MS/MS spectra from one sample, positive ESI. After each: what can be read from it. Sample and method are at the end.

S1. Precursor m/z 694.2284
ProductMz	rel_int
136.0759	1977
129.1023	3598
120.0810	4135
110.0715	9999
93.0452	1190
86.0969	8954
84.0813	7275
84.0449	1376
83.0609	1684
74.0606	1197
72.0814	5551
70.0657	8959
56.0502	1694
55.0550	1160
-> Low-mass fragments fit 120.0810 C8H10N+, 110.0715 C5H8N3+, 93.0452 C5H5N2+, 86.0969 C5H12N+, 84.0813 C5H10N+, 84.0449 C4H6NO+, 83.0609 C4H7N2+, 74.0606 C3H8NO+, 72.0814 C4H10N+, 70.0657 C4H8N+, 56.0502 C3H6N+, 55.0550 C4H7+. Tentative formulas, best first: C27H40N3O18+ (score 0.15, explains 100%). Retention time: 156 s.

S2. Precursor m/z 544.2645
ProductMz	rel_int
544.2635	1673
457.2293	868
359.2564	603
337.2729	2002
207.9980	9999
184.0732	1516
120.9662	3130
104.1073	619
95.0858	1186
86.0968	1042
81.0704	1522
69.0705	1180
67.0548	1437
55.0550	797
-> Probably LPS 18:2, C24H44NO9P, as [M+Na]+. Confidence 0.72. Retention time: 340 s.
Peak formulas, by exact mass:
55.0550 C4H7+
67.0548 C5H7+
69.0705 C5H9+
81.0704 C6H9+
86.0968 C5H12N+
95.0858 C7H11+
104.1073 C5H14NO+
207.9980 C3H8NNaO6P+
337.2729 C19H38NaO3+
359.2564 C21H36NaO3+ (loss of C3H8NO6P)
544.2635 C24H44NNaO9P+ (precursor)

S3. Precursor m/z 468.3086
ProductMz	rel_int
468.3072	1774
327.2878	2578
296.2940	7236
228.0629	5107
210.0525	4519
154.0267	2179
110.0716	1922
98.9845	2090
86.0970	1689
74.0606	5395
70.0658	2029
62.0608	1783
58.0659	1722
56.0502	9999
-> Low-mass fragments fit 110.0716 C5H8N3+, 86.0970 C5H12N+, 74.0606 C3H8NO+, 70.0658 C4H8N+, 62.0608 C2H8NO+, 58.0659 C3H8N+, 56.0502 C3H6N+. Retention time: 343 s.

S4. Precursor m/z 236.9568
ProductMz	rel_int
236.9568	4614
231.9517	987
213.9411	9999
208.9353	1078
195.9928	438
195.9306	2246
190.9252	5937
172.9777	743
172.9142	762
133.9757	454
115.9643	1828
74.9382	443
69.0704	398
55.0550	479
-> Reads as inorganic or metal-containing ion. Confidence 0.80. Retention time: 345 s.

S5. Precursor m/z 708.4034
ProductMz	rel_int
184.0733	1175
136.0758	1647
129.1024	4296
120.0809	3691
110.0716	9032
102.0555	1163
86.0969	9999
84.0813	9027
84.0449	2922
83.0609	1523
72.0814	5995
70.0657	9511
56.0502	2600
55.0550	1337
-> Low-mass fragments fit 120.0809 C8H10N+, 110.0716 C5H8N3+, 102.0555 C4H8NO2+, 86.0969 C5H12N+, 84.0813 C5H10N+, 84.0449 C4H6NO+, 83.0609 C4H7N2+, 72.0814 C4H10N+, 70.0657 C4H8N+, 56.0502 C3H6N+, 55.0550 C4H7+. Retention time: 347 s.

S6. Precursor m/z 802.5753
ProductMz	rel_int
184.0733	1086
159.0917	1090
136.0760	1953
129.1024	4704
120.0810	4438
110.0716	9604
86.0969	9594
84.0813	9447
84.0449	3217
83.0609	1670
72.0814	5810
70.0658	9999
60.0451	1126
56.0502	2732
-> Low-mass fragments fit 159.0917 C10H11N2+, 136.0760 C8H10NO+, 120.0810 C8H10N+, 110.0716 C5H8N3+, 86.0969 C5H12N+, 84.0813 C5H10N+, 84.0449 C4H6NO+, 83.0609 C4H7N2+, 72.0814 C4H10N+, 70.0658 C4H8N+, 60.0451 C2H6NO+, 56.0502 C3H6N+. Retention time: 165 s.

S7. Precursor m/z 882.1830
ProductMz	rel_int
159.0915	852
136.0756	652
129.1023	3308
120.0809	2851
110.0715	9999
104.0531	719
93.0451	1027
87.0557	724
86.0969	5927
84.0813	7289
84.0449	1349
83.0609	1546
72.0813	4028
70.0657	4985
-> Low-mass fragments fit 159.0915 C10H11N2+, 120.0809 C8H10N+, 110.0715 C5H8N3+, 93.0451 C5H5N2+, 87.0557 C3H7N2O+, 86.0969 C5H12N+, 84.0813 C5H10N+, 84.0449 C4H6NO+, 83.0609 C4H7N2+, 72.0813 C4H10N+, 70.0657 C4H8N+. Retention time: 152 s.

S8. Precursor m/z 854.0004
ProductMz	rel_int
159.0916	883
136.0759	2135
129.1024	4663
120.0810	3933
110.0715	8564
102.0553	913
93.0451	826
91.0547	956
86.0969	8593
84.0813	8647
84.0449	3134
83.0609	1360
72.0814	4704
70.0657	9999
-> Low-mass fragments fit 159.0916 C10H11N2+, 120.0810 C8H10N+, 110.0715 C5H8N3+, 102.0553 C4H8NO2+, 93.0451 C5H5N2+, 91.0547 C7H7+, 86.0969 C5H12N+, 84.0813 C5H10N+, 84.0449 C4H6NO+, 83.0609 C4H7N2+, 72.0814 C4H10N+, 70.0657 C4H8N+. Retention time: 347 s.

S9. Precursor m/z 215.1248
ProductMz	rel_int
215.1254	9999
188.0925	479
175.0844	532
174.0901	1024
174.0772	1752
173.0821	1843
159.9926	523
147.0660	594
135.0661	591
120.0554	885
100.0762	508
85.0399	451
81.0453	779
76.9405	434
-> Low-mass fragments fit 120.0554 C6H6N3+. Retention time: 310 s.

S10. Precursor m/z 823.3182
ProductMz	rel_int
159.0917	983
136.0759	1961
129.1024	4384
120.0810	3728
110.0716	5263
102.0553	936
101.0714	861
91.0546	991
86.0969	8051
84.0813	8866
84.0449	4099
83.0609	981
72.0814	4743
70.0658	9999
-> Low-mass fragments fit 159.0917 C10H11N2+, 120.0810 C8H10N+, 110.0716 C5H8N3+, 102.0553 C4H8NO2+, 101.0714 C4H9N2O+, 91.0546 C7H7+, 86.0969 C5H12N+, 84.0813 C5H10N+, 84.0449 C4H6NO+, 83.0609 C4H7N2+, 72.0814 C4H10N+, 70.0658 C4H8N+. Retention time: 156 s.

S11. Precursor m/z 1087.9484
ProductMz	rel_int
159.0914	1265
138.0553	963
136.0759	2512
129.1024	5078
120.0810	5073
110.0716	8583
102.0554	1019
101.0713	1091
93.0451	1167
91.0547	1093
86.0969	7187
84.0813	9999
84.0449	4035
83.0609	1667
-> Low-mass fragments fit 159.0914 C10H11N2+, 138.0553 C7H8NO2+, 136.0759 C8H10NO+, 120.0810 C8H10N+, 110.0716 C5H8N3+, 102.0554 C4H8NO2+, 101.0713 C4H9N2O+, 93.0451 C5H5N2+, 91.0547 C7H7+, 86.0969 C5H12N+, 84.0813 C5H10N+, 84.0449 C4H6NO+, 83.0609 C4H7N2+. Retention time: 150 s.

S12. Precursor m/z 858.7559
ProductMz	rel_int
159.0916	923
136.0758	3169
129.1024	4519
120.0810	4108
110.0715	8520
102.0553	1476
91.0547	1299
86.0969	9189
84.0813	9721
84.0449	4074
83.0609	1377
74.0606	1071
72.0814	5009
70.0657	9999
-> Low-mass fragments fit 159.0916 C10H11N2+, 120.0810 C8H10N+, 110.0715 C5H8N3+, 102.0553 C4H8NO2+, 91.0547 C7H7+, 86.0969 C5H12N+, 84.0813 C5H10N+, 84.0449 C4H6NO+, 83.0609 C4H7N2+, 74.0606 C3H8NO+, 72.0814 C4H10N+, 70.0657 C4H8N+. Retention time: 351 s.

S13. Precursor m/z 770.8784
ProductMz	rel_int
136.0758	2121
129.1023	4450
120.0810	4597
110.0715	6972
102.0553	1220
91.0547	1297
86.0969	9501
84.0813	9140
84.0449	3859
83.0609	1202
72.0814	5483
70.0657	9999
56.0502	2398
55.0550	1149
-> Low-mass fragments fit 120.0810 C8H10N+, 110.0715 C5H8N3+, 102.0553 C4H8NO2+, 91.0547 C7H7+, 86.0969 C5H12N+, 84.0813 C5H10N+, 84.0449 C4H6NO+, 83.0609 C4H7N2+, 72.0814 C4H10N+, 70.0657 C4H8N+, 56.0502 C3H6N+, 55.0550 C4H7+. Retention time: 154 s.

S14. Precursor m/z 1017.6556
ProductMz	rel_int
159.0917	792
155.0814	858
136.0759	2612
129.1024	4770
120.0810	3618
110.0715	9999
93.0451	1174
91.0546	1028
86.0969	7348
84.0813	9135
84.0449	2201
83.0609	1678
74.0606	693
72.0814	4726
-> Low-mass fragments fit 159.0917 C10H11N2+, 120.0810 C8H10N+, 110.0715 C5H8N3+, 93.0451 C5H5N2+, 91.0546 C7H7+, 86.0969 C5H12N+, 84.0813 C5H10N+, 84.0449 C4H6NO+, 83.0609 C4H7N2+, 74.0606 C3H8NO+, 72.0814 C4H10N+. Retention time: 158 s.

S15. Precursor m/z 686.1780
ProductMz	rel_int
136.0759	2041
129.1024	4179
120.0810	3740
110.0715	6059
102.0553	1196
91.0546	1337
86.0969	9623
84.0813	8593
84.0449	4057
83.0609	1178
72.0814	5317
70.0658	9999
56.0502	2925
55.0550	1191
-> Low-mass fragments fit 120.0810 C8H10N+, 110.0715 C5H8N3+, 102.0553 C4H8NO2+, 91.0546 C7H7+, 86.0969 C5H12N+, 84.0813 C5H10N+, 84.0449 C4H6NO+, 83.0609 C4H7N2+, 72.0814 C4H10N+, 70.0658 C4H8N+, 56.0502 C3H6N+, 55.0550 C4H7+. Retention time: 151 s.

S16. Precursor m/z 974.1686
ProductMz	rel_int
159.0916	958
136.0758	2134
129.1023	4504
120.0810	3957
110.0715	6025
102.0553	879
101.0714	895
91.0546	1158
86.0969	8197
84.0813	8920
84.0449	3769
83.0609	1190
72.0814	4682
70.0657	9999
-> Low-mass fragments fit 159.0916 C10H11N2+, 120.0810 C8H10N+, 110.0715 C5H8N3+, 102.0553 C4H8NO2+, 101.0714 C4H9N2O+, 91.0546 C7H7+, 86.0969 C5H12N+, 84.0813 C5H10N+, 84.0449 C4H6NO+, 83.0609 C4H7N2+, 72.0814 C4H10N+, 70.0657 C4H8N+. Retention time: 158 s.

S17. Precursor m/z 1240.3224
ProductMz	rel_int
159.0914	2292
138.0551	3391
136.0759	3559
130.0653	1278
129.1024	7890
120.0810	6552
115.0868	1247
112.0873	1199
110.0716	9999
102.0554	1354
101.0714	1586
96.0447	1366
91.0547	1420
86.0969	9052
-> Low-mass fragments fit 159.0914 C10H11N2+, 130.0653 C9H8N+, 120.0810 C8H10N+, 115.0868 C5H11N2O+, 112.0873 C5H10N3+, 110.0716 C5H8N3+, 102.0554 C4H8NO2+, 101.0714 C4H9N2O+, 96.0447 C5H6NO+, 91.0547 C7H7+, 86.0969 C5H12N+. Retention time: 157 s.

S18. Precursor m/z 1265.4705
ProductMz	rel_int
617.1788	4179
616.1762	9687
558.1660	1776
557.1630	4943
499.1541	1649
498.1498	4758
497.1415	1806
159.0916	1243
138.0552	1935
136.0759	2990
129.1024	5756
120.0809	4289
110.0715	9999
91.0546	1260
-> Low-mass fragments fit 159.0916 C10H11N2+, 120.0809 C8H10N+, 110.0715 C5H8N3+, 91.0546 C7H7+. Retention time: 168 s.

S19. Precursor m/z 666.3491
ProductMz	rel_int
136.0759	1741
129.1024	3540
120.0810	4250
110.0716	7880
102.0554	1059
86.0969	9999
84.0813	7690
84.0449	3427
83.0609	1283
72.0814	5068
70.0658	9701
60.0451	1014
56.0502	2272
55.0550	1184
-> Low-mass fragments fit 120.0810 C8H10N+, 110.0716 C5H8N3+, 102.0554 C4H8NO2+, 86.0969 C5H12N+, 84.0813 C5H10N+, 84.0449 C4H6NO+, 83.0609 C4H7N2+, 72.0814 C4H10N+, 70.0658 C4H8N+, 60.0451 C2H6NO+, 56.0502 C3H6N+, 55.0550 C4H7+. Retention time: 152 s.

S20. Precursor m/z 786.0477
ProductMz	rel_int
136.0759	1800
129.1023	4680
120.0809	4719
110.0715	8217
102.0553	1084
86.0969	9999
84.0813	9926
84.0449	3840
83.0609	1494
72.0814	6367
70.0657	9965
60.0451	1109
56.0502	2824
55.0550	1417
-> Low-mass fragments fit 120.0809 C8H10N+, 110.0715 C5H8N3+, 102.0553 C4H8NO2+, 86.0969 C5H12N+, 84.0813 C5H10N+, 84.0449 C4H6NO+, 83.0609 C4H7N2+, 72.0814 C4H10N+, 70.0657 C4H8N+, 60.0451 C2H6NO+, 56.0502 C3H6N+, 55.0550 C4H7+. Retention time: 151 s.

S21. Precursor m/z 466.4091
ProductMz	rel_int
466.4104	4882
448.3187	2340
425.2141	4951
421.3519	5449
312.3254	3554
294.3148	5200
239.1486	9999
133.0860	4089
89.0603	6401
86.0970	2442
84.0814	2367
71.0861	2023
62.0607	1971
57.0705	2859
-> Best ion formula, uncertain: C25H56NO6+. Confidence 0.59. Retention time: 188 s.
Peak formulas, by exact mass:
57.0705 C4H9+
71.0861 C5H11+
239.1486 C10H23O6+
421.3519 C23H49O6+ (loss of C2H7N)
466.4104 C25H56NO6+ (precursor)

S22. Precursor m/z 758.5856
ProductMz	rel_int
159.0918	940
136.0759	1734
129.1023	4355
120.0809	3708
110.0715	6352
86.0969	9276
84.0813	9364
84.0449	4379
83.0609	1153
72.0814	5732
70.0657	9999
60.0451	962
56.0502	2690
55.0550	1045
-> Low-mass fragments fit 159.0918 C10H11N2+, 120.0809 C8H10N+, 110.0715 C5H8N3+, 86.0969 C5H12N+, 84.0813 C5H10N+, 84.0449 C4H6NO+, 83.0609 C4H7N2+, 72.0814 C4H10N+, 70.0657 C4H8N+, 60.0451 C2H6NO+, 56.0502 C3H6N+, 55.0550 C4H7+. Retention time: 156 s.

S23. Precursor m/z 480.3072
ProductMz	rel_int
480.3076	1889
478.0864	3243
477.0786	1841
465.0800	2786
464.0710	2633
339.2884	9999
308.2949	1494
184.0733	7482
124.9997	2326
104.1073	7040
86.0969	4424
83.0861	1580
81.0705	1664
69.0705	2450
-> The ion is C23H47NO7P+. Likely class: Glycerophospholipids. Confidence 0.99. Retention time: 169 s.
Peak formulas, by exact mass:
69.0705 C5H9+
81.0705 C6H9+
83.0861 C6H11+
86.0969 C5H12N+
104.1073 C5H14NO+
124.9997 C2H6O4P+
184.0733 C5H15NO4P+
308.2949 C20H38NO+ (loss of C3H9O6P)
480.3076 C23H47NO7P+ (precursor)

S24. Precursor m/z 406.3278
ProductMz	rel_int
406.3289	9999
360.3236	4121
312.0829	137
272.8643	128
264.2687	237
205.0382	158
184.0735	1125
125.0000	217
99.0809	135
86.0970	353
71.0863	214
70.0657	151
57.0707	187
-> Neutral losses: CH2O2 to 360.3236. Low-mass fragments fit 86.0970 C5H12N+, 71.0863 C5H11+. Tentative formulas, best first: C23H45NNaO3+ (score 0.10, explains 82%). Retention time: 198 s.

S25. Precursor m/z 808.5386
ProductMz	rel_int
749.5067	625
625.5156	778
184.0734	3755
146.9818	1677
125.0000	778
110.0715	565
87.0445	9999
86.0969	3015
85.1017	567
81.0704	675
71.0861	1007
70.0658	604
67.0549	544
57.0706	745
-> Low-mass fragments fit 110.0715 C5H8N3+, 87.0445 C4H7O2+, 86.0969 C5H12N+, 85.1017 C6H13+, 81.0704 C6H9+, 71.0861 C5H11+, 70.0658 C4H8N+, 67.0549 C5H7+, 57.0706 C4H9+. Retention time: 187 s.

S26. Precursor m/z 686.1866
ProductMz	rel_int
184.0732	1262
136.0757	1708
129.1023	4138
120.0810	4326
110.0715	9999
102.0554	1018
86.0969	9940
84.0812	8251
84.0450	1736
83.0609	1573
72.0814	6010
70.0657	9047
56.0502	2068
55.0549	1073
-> Low-mass fragments fit 120.0810 C8H10N+, 110.0715 C5H8N3+, 102.0554 C4H8NO2+, 86.0969 C5H12N+, 84.0812 C5H10N+, 84.0450 C4H6NO+, 83.0609 C4H7N2+, 72.0814 C4H10N+, 70.0657 C4H8N+, 56.0502 C3H6N+, 55.0549 C4H7+. Tentative formulas, best first: C24H36N3O20+ (score 0.09, explains 97%). Retention time: 345 s.

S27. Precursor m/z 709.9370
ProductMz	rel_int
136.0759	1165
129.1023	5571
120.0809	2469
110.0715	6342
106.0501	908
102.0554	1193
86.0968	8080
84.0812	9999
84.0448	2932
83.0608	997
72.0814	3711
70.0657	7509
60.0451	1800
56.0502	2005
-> Low-mass fragments fit 120.0809 C8H10N+, 110.0715 C5H8N3+, 106.0501 C3H8NO3+, 102.0554 C4H8NO2+, 86.0968 C5H12N+, 84.0812 C5H10N+, 84.0448 C4H6NO+, 83.0608 C4H7N2+, 72.0814 C4H10N+, 70.0657 C4H8N+, 60.0451 C2H6NO+, 56.0502 C3H6N+. Retention time: 344 s.

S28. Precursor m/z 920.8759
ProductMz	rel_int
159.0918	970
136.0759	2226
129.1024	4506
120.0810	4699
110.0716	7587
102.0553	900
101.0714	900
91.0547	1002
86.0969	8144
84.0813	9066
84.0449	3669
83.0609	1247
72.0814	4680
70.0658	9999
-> Low-mass fragments fit 159.0918 C10H11N2+, 120.0810 C8H10N+, 110.0716 C5H8N3+, 102.0553 C4H8NO2+, 101.0714 C4H9N2O+, 91.0547 C7H7+, 86.0969 C5H12N+, 84.0813 C5H10N+, 84.0449 C4H6NO+, 83.0609 C4H7N2+, 72.0814 C4H10N+, 70.0658 C4H8N+. Retention time: 163 s.

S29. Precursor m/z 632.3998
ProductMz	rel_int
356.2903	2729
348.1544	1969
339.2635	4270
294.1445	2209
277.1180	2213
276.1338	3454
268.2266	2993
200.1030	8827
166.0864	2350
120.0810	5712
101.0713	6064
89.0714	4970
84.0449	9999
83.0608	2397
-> [M+H]+ of C33H53N5O7; probably CCCCCCCCCCCCCC(=O)NCC(=O)NC(C)C(=O)NC(CCC(N)=O)C(=O)NC(Cc1ccccc1)C(=O)O or a near isomer. Confidence 0.72. Retention time: 174 s.
Peak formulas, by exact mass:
83.0608 C4H7N2+
84.0449 C4H6NO+
89.0714 C3H9N2O+
101.0713 C4H9N2O+
120.0810 C8H10N+
166.0864 C9H12NO2+
200.1030 C8H14N3O3+
276.1338 C14H18N3O3+
294.1445 C14H20N3O4+
356.2903 C19H38N3O3+
Ranked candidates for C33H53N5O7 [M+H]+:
CCCCCCCCCCCCCC(=O)NCC(=O)NC(C)C(=O)NC(CCC(N)=O)C(=O)NC(Cc1ccccc1)C(=O)O (72%)
something else (28%)

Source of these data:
Sample origin: Golden Syrian hamster
Mass spectrometer: Q Exactive Plus
Method: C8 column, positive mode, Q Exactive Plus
Health: infected with Leishmania donovani
Material: spleen
Treatment: no antibiotics
Project: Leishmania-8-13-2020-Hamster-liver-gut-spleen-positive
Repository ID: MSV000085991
